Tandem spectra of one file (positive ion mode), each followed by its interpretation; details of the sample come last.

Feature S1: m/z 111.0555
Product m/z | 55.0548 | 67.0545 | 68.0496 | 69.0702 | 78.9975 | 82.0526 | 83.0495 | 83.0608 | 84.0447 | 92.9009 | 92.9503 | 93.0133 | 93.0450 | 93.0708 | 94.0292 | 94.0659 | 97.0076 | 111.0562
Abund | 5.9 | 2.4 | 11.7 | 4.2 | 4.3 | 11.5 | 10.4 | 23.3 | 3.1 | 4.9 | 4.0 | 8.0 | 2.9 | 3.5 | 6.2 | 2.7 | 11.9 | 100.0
ion | C4H7+ loss of CN2O | - | C4H6N+ loss of HNCO | - | - | - | - | C4H7N2+ loss of CO | C4H6NO+ loss of HCN | - | - | - | C5H5N2+ loss of H2O | - | C5H4NO+ loss of NH3 | - | - | C5H7N2O+ (precursor)
Interpretation: Likely formula C5H6N2O ([M+H]+, ion C5H7N2O+). The spectrum may be mixed. tR 22 s. CE 32.
Possible structures for C5H6N2O [M+H]+ (probability): Imidazole-4-acetaldehyde, O=CCc1c[nH]cn1 0.17 | other 0.83

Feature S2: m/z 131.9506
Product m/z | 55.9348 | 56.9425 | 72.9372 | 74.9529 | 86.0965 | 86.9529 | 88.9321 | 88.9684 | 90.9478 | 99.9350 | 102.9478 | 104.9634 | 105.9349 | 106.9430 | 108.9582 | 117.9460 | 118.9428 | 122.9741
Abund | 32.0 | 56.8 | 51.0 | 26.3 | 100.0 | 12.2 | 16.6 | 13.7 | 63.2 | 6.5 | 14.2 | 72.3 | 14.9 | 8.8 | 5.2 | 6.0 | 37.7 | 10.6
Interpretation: Likely inorganic or metal-containing ion. The spectrum may be mixed. tR 22 s. CE 32.

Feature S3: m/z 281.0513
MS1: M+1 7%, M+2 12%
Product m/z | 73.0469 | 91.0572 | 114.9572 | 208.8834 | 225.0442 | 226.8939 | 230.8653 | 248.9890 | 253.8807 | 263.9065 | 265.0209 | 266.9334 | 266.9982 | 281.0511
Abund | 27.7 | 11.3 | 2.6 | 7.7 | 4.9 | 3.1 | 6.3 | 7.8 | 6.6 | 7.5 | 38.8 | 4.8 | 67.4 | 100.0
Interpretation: Likely siloxane background ion. tR 22 s. CE 32.

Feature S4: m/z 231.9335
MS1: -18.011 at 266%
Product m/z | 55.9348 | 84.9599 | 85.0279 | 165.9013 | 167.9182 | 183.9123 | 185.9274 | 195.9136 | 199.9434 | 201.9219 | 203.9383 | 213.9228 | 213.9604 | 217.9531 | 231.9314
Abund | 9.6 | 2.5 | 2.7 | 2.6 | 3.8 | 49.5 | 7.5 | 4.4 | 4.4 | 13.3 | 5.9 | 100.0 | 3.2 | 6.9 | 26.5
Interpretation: Likely inorganic or metal-containing ion. tR 22 s. CE 32.

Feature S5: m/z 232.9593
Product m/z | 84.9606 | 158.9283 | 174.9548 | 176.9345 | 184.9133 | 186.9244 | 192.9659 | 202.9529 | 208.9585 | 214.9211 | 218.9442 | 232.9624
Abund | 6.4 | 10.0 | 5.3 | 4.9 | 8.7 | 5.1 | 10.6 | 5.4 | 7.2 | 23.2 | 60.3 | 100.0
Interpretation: Likely inorganic or metal-containing ion. tR 22 s. CE 32.

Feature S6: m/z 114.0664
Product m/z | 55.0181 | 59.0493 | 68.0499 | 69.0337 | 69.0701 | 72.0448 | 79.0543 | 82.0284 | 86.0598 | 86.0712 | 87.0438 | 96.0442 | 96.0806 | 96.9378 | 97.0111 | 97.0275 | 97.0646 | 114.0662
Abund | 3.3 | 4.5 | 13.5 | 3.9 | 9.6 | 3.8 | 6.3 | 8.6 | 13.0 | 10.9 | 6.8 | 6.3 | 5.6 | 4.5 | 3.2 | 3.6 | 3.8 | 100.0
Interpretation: The ion is C4H8N3O+. The spectrum may be mixed. tR 22 s. CE 32.

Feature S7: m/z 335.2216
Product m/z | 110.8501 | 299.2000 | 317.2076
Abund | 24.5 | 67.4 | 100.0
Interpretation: The ion is C20H31O4+. The spectrum may be mixed. tR 22 s. CE 32.

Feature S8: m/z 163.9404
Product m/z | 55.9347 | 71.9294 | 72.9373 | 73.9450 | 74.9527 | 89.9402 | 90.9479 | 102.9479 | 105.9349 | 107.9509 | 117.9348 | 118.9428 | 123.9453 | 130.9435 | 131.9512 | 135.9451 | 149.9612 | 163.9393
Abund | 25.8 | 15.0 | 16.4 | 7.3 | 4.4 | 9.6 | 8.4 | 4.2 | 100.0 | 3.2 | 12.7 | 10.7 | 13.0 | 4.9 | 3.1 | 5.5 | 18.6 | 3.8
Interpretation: Likely inorganic or metal-containing ion. The spectrum may be mixed. tR 22 s. CE 32.

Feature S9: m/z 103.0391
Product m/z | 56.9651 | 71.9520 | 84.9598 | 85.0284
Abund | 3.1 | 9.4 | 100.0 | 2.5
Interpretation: Likely formula C4H6O3 ([M+H]+, ion C4H7O3+). Much of the strong signal is not assigned to this ion. The spectrum may be mixed. tR 22 s. CE 32.

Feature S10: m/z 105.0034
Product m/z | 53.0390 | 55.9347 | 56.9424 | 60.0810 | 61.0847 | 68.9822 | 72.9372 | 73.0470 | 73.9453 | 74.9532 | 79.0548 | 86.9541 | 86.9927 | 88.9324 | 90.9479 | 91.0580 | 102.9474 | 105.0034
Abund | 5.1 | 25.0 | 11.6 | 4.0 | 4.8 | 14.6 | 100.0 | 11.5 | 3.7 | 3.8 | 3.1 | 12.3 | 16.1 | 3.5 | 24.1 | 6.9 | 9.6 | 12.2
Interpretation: Likely inorganic or metal-containing ion. The spectrum may be mixed. tR 22 s. CE 32.

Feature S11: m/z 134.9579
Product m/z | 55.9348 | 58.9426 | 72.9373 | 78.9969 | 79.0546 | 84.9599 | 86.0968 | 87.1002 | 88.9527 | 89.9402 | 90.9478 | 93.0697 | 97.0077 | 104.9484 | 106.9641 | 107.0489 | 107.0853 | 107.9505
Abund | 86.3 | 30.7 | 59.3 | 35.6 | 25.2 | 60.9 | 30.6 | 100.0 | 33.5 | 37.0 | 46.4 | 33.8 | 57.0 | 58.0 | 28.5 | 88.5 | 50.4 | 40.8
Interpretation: Likely inorganic or metal-containing ion. The spectrum may be mixed. tR 23 s. CE 32.

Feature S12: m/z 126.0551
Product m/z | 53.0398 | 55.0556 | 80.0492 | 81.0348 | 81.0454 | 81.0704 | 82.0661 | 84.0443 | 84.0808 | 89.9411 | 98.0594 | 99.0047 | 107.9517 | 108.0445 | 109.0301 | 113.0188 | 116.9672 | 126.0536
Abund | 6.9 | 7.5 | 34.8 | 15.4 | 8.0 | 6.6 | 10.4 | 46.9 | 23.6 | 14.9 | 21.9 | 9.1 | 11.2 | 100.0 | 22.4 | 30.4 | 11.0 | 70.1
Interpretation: Neutral losses: H2O to 108.0445, C2H2O to 84.0443, CH2O2 to 80.0492. By mass alone: 108.0445 C6H6NO+, 84.0443 C4H6NO+, 80.0492 C5H6N+. The spectrum may be mixed. tR 23 s. CE 32.

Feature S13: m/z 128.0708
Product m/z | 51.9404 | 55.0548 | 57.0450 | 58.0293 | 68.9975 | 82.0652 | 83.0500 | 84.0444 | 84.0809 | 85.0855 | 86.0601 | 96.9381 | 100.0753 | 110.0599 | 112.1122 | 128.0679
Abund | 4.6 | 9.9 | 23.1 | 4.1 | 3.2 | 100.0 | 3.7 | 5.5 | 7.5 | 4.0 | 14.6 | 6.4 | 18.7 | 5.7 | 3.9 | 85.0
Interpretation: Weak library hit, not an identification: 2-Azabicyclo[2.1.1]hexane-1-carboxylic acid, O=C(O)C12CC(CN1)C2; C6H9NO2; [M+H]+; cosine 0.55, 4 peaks. Formula candidates: C6H10NO2+ (68% of fragment height). If right, neutral C6H9NO2, [M+H]+. Under C6H10NO2+: main product ions: 110.0599 C6H8NO+, 100.0753 C5H10NO+, 86.0601 C4H8NO+, 84.0809 C5H10N+, 84.0444 C4H6NO+, 82.0652 C5H8N+, 58.0293 C2H4NO+, 55.0548 C4H7+. Neutral losses: CH2O2 to 82.0652. The spectrum may be mixed. tR 23 s. CE 32.

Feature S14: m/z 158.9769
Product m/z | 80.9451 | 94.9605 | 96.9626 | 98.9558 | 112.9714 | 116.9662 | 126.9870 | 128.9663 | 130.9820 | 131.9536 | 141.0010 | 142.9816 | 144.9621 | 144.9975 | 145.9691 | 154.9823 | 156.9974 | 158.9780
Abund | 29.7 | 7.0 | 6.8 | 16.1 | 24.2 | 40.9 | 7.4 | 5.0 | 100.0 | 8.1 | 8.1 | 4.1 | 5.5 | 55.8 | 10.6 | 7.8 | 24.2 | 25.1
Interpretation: Likely inorganic or metal-containing ion. The spectrum may be mixed. tR 23 s. CE 32.

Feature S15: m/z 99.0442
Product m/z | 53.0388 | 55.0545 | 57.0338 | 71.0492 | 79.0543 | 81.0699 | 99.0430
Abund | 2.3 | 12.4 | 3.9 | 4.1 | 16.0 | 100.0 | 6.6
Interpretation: Likely formula C5H6O2 ([M+H]+, ion C5H7O2+). Much of the strong signal is not assigned to this ion. The spectrum may be mixed. tR 23 s. CE 32.

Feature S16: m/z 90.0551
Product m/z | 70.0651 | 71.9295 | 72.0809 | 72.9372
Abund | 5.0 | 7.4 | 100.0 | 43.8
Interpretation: Not annotated. The spectrum may be mixed. tR 23 s. CE 32.

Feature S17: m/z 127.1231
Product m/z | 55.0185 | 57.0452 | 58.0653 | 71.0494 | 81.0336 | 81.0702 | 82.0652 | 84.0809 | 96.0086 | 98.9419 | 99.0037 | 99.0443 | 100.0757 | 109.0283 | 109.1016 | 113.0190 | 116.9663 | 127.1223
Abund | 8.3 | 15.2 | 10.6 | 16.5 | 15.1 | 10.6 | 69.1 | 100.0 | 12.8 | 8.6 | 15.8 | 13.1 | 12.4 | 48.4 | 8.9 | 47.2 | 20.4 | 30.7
ion | - | C2H5N2+ loss of C5H10 | C3H8N+ loss of C4H7N | - | - | C6H9+ loss of CH6N2 | C5H8N+ loss of C2H7N | C5H10N+ loss of C2H5N | - | - | - | - | - | - | - | - | - | C7H15N2+ (precursor)
Interpretation: The ion is C7H15N2+. A better scan would help confirm this. The spectrum may be mixed. tR 23 s. CE 32.

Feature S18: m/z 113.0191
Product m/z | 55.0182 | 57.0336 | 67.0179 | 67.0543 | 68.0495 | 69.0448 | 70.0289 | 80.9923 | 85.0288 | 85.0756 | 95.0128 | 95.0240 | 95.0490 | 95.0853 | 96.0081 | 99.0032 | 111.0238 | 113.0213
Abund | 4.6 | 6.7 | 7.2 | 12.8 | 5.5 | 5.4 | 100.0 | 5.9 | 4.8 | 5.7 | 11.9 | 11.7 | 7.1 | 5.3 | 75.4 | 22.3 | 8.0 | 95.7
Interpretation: By mass alone: 57.0336 C3H5O+. The spectrum may be mixed. tR 23 s. CE 32.

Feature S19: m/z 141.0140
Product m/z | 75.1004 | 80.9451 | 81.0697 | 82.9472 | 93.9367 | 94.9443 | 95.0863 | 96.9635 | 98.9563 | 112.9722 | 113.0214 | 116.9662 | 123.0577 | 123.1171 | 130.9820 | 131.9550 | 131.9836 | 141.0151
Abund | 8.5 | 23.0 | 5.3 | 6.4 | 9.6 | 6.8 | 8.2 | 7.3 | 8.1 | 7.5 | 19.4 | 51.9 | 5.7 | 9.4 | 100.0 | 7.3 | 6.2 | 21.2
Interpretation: Likely inorganic or metal-containing ion. The spectrum may be mixed. tR 23 s. CE 32.

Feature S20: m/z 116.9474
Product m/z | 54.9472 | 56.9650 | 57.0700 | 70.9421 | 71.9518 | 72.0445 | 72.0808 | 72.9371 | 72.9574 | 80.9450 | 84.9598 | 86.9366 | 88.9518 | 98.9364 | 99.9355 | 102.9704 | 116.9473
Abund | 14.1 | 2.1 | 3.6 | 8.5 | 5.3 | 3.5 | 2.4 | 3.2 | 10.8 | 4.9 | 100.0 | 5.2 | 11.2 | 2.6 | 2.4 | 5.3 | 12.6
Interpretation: Likely inorganic or metal-containing ion. The spectrum may be mixed. tR 23 s. CE 32.

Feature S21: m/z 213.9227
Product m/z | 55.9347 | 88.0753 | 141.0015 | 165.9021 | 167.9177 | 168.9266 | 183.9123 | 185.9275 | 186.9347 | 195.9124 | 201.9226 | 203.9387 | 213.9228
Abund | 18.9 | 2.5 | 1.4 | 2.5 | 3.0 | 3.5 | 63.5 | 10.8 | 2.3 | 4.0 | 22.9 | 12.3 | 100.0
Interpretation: Likely inorganic or metal-containing ion. tR 24 s. CE 32.

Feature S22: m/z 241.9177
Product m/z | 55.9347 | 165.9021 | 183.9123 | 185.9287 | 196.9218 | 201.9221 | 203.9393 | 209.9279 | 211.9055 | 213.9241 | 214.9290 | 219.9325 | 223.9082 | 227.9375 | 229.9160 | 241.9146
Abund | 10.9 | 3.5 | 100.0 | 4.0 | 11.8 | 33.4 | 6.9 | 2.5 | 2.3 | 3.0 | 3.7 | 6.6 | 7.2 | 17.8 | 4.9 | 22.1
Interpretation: Likely inorganic or metal-containing ion. The spectrum may be mixed. tR 24 s. CE 32.

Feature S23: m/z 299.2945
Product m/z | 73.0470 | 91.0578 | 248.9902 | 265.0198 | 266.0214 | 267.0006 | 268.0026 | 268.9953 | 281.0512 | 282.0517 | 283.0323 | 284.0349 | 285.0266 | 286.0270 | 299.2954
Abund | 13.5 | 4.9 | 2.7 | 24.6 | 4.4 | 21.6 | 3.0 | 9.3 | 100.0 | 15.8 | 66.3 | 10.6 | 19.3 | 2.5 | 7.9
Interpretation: Likely siloxane background ion. The spectrum may be mixed. tR 24 s. CE 32.

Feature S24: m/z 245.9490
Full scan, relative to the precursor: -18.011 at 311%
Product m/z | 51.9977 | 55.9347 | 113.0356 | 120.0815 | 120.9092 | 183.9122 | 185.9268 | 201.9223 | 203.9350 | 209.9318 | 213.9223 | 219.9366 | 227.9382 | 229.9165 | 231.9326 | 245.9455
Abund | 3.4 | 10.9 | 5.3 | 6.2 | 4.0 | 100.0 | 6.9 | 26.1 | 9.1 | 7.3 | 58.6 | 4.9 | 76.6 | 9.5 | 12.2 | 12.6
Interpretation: Likely inorganic or metal-containing ion. tR 24 s. CE 32.

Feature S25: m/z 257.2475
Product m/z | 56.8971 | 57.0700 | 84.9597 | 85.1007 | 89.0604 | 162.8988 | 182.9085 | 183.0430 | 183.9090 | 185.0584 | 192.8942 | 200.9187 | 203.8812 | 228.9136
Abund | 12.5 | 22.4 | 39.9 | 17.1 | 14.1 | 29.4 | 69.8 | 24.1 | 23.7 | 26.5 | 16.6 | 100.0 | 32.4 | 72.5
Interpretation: Best ion formula, uncertain: C16H33O2+. The call may need more than this one scan. Much of the strong signal is not assigned to this ion. The spectrum may be mixed. tR 24 s. CE 32.

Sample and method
Species: Homo sapiens
Mass spectrometer: Thermo Q Exactive HF-X Orbitrap
Study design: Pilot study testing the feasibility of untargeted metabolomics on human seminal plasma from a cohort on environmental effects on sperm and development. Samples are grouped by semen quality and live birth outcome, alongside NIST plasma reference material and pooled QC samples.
This injection: birth outcome: Live birth; clinical group: low semen quality; material: seminal plasma; chromatography: Reversed phase; Acquity UPLC HSS T3 C18 (100 x 2.1mm, 1.8um); seminal quality: LSQ
Title: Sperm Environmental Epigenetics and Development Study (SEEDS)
